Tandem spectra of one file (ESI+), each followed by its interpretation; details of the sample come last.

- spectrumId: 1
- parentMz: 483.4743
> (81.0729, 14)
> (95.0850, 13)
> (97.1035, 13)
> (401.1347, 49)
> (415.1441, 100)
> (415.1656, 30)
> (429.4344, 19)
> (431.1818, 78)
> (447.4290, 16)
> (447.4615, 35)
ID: Ion formula probably C31H63O3+. A better scan would help confirm this. Some main peaks are unassigned, so the spectrum may be mixed. Observed at 9.5 min.

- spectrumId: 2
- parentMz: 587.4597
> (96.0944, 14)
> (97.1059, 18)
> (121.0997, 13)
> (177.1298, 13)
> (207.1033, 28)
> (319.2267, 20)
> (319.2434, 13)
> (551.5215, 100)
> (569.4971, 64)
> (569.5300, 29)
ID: Unknown. Observed at 9.5 min.

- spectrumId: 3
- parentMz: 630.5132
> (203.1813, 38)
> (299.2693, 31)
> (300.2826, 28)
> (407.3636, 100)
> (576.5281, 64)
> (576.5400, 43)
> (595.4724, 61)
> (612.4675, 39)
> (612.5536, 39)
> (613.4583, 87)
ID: Precursor loses H2O + NH3 to 595.4724. Observed at 9.5 min.

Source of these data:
Source given for the study: unidentified soil organisms
Instrument: TripleTOF 5600
Method: positive mode, TripleTOF 5600
Material: soil
Project: Nitrogen deposition soil samples
